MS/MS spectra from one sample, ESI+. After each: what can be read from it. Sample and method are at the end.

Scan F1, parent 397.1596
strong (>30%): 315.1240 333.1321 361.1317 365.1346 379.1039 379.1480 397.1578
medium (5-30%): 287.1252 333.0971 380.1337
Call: Reads as calcium adduct ion (CaC15H33O7S+). It comes off at 2.8 min.

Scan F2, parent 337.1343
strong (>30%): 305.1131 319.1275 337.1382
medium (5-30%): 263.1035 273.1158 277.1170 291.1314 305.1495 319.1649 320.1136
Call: Unknown. It comes off at 2.8 min.

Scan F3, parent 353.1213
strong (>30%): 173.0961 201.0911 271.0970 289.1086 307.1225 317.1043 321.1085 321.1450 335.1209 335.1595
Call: No annotation. It comes off at 2.8 min.

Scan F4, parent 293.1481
strong (>30%): 293.1501 [precursor]
medium (5-30%): 202.1222 [C13H16NO+ (loss of C2H5NO3)] 247.1440 [C14H19N2O2+ (loss of CH2O2)] 248.1278 [C14H18NO3+ (loss of CH3NO)] 261.1236 [C14H17N2O3+ (loss of CH4O)] 275.1386 [C15H19N2O3+ (loss of H2O)] 276.1226 [C15H18NO4+ (loss of NH3)]
weak (<5%): 123.0793 124.0755 [C7H10NO+] 187.1111 [C13H15O+]
Call: Likely formula C15H20N2O4 ([M+H]+, ion C15H21N2O4+). It comes off at 2.9 min.
Ranked candidates for C15H20N2O4 [M+H]+: Bripiodionen, CC(C)C1OC(=C2C(=O)C(CC(N)=O)N=C2O)C=CC1C: 0.06; Epiderstatin, CC1CC(C)C(O)=NC1=CC(=O)CC1CC(=O)N=C(O)C1: 0.05; other: 0.89

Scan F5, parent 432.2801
strong (>30%): 89.0597 [C4H9O2+] 133.0858 [C6H13O3+]
medium (5-30%): 87.0441 [C4H7O2+] 177.1121 [C8H17O4+] 415.2535 [C18H39O10+ (loss of NH3)]
weak (<5%): 107.0701 131.0702 221.1381 371.2281
Call: Likely Nonaethylene glycol, OCCOCCOCCOCCOCCOCCOCCOCCOCCO (C18H38O10, [M+NH4]+). Likely class: Organooxygen compounds. It comes off at 2.9 min.
Ranked candidates for C18H38O10 [M+NH4]+: Nonaethylene glycol, OCCOCCOCCOCCOCCOCCOCCOCCOCCO: 0.88; other: 0.12

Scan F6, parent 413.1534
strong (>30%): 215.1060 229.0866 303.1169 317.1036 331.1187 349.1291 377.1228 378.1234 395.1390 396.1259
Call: Reads as calcium adduct ion (CaC16H29N4O4S+). It comes off at 2.8 min.

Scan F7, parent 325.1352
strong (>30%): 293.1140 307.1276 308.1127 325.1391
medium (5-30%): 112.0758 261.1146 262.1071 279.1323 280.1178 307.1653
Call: Low-mass fragments fit 112.0758 C6H10NO+. It comes off at 2.8 min.

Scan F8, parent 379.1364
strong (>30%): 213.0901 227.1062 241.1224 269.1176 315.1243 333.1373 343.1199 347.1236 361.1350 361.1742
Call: Unassigned. It comes off at 2.9 min.

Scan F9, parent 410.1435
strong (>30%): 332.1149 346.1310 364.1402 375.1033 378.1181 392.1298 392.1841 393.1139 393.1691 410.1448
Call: Neutral losses: CH4O to 378.1181. It comes off at 2.8 min.

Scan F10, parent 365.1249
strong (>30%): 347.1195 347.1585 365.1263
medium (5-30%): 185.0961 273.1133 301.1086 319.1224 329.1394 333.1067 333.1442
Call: Neutral losses: CH2O2 + H2O to 301.1086. It comes off at 2.9 min.

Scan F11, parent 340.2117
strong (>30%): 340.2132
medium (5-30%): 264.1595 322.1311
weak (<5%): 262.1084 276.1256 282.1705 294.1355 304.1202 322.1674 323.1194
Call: Unassigned. It comes off at 2.8 min.

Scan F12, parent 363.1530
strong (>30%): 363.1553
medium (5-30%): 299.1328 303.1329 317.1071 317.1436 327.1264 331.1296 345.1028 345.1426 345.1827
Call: Tentative composition C18H23N2O6+. It comes off at 2.8 min.

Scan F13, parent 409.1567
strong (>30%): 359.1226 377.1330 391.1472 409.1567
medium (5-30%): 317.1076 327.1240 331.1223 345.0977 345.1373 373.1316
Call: Reads as calcium adduct ion (CaC14H31N3O6S+). It comes off at 2.9 min.

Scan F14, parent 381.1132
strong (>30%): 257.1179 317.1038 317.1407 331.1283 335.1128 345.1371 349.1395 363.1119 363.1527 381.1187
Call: Neutral losses: HCl to 345.1371. It comes off at 2.9 min.

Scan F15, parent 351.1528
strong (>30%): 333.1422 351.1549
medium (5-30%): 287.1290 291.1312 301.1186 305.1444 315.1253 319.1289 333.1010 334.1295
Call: Neutral losses: H2O to 333.1422, C2H4O2 to 291.1312. It comes off at 2.9 min.

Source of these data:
Source given for the study: environmental samples
Mass spectrometer: Q Exactive
Sample: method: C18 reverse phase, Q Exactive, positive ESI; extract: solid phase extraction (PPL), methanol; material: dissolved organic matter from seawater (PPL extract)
Data set: Lab ETNP 2017 and 2018
Accession: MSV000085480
